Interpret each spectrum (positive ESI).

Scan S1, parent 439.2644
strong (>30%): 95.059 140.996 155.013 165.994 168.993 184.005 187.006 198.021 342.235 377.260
Formula: undetermined. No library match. tR 5.5 min.

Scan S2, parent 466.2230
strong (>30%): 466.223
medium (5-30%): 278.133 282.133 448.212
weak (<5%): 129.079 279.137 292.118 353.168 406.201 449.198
Losses from the precursor: H2O to 448.212, C2H4O2 to 406.201. Formula: undetermined. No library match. tR 2.4 min.

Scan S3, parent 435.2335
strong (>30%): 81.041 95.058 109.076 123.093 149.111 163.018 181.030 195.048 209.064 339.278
Low-mass fragments fit 109.076 C6H9N2+. Formula: undetermined. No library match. tR 5.4 min.

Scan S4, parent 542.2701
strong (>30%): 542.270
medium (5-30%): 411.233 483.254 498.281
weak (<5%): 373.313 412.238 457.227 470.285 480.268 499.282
Losses from the precursor: CO2 to 498.281. Candidate ion formulas, none certain: C29H40N3O5S+ (81% of fragment height). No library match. tR 4.7 min.

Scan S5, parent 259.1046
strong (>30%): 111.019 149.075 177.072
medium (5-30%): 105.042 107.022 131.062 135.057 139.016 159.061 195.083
Low-mass fragments fit 111.019 C4H3N2O2+. Formula: undetermined. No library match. tR 2.0 min.

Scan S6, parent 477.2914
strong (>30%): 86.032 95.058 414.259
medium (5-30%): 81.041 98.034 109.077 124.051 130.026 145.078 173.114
Low-mass fragments fit 109.077 C6H9N2+. Formula: undetermined. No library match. tR 4.9 min.

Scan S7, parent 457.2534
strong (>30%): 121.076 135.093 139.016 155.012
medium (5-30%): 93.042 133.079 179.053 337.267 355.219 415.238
Low-mass fragments fit 121.076 C7H9N2+. Formula: undetermined. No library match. tR 5.1 min.

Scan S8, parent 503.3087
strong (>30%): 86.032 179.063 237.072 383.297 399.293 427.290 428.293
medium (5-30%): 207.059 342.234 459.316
Losses from the precursor: CO2 to 459.316. Formula: undetermined. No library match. tR 4.8 min.

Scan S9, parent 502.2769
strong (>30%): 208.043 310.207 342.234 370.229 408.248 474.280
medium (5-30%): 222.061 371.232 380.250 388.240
Losses from the precursor: CO to 474.280. Formula: undetermined. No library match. tR 4.7 min.

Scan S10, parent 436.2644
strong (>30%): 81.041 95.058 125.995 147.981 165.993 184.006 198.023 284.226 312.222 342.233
Formula: undetermined. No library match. tR 5.5 min.

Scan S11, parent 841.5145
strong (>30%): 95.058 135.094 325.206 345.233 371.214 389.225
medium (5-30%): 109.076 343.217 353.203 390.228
Low-mass fragments fit 109.076 C6H9N2+. Formula: undetermined. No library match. tR 5.5 min.

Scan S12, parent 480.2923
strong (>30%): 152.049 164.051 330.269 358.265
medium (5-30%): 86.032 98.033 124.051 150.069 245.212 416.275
Losses from the precursor: CH2O2 + H2O to 416.275. Formula: undetermined. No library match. tR 5.3 min.

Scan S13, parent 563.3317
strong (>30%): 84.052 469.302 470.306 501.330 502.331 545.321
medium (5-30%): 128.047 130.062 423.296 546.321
Losses from the precursor: H2O to 545.321. Formula: undetermined. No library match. tR 4.4 min.

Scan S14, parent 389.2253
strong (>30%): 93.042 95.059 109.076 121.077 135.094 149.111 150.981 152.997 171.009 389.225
Low-mass fragments fit 109.076 C6H9N2+. Formula: undetermined. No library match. tR 5.5 min.

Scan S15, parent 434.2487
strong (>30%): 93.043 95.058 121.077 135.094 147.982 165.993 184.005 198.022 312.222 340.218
Formula: undetermined. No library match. tR 5.2 min.

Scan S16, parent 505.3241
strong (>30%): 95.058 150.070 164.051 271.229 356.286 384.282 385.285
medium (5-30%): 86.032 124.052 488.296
Losses from the precursor: NH3 to 488.296. Formula: undetermined. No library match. tR 5.3 min.

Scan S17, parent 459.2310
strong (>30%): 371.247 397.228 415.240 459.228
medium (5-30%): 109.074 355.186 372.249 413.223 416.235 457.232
Losses from the precursor: CO2 to 415.240, CH2O2 to 413.223. Formula: undetermined. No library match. tR 5.2 min.

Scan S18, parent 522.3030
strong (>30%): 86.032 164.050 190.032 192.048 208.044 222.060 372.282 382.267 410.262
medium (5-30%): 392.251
Formula: undetermined. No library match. tR 4.9 min.

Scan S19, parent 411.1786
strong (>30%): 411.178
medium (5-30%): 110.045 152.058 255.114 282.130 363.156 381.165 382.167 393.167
Losses from the precursor: H2O to 393.167. Ion formula probably C22H28NaO6+. A better scan would help confirm this. tR 1.5 min.

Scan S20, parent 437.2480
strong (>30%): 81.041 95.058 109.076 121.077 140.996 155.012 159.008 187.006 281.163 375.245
Low-mass fragments fit 109.076 C6H9N2+. Formula: undetermined. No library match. tR 5.2 min.

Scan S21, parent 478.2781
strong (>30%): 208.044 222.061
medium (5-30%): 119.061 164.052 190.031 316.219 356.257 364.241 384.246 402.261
Formula: undetermined. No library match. tR 4.8 min.

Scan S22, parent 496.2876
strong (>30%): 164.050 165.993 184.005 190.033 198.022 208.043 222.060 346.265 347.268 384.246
Formula: undetermined. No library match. tR 4.8 min.

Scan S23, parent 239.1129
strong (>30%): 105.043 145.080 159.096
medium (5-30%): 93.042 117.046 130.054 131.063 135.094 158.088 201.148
Formula: undetermined. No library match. tR 3.2 min.

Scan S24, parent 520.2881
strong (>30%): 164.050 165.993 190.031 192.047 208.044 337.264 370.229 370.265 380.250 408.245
Formula: undetermined. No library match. tR 4.7 min.

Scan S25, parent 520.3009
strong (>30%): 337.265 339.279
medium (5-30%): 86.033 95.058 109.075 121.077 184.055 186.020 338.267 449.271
Formula: undetermined. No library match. tR 4.9 min.

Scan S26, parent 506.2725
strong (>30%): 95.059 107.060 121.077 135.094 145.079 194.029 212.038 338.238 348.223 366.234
Low-mass fragments fit 107.060 C6H7N2+. Formula: undetermined. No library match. tR 4.9 min.

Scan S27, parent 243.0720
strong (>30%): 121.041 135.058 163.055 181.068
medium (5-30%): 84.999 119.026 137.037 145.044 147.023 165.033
Formula: undetermined. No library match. tR 0.9 min.

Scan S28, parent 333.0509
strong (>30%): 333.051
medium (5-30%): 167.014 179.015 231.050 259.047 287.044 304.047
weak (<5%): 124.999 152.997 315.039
Losses from the precursor: H2O to 315.039, CH2O2 to 287.044. Formula: undetermined. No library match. tR 3.5 min.

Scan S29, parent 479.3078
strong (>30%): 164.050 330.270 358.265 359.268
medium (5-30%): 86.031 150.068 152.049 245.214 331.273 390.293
Candidate ion formulas, none certain: C25H43N4O3S+ (85% of fragment height). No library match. tR 5.1 min.

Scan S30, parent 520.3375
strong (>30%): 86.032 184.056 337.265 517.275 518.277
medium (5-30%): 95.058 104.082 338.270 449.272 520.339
Low-mass fragments fit 104.082 C3H10N3O+. Formula: undetermined. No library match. tR 4.9 min.

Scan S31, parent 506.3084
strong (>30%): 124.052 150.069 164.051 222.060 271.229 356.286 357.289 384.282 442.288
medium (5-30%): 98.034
Formula: undetermined. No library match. tR 5.4 min.

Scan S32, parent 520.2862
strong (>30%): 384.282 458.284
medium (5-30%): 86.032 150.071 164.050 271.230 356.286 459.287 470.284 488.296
Formula: undetermined. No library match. tR 5.3 min.

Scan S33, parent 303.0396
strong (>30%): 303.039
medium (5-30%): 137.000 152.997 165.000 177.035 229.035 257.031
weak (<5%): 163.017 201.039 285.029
Losses from the precursor: H2O to 285.029. Formula: undetermined. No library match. tR 3.4 min.

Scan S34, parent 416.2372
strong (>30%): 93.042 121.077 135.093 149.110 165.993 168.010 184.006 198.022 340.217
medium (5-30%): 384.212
Formula: undetermined. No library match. tR 5.2 min.

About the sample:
Species named by the depositors: Several mushrooms species
Acquired on: impact HD
Setting: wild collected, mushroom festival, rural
Extract: methanol
Material: mushroom fruiting body tissue
Study: Mount Pisgah Mushrooms 2019 Samples
Accession: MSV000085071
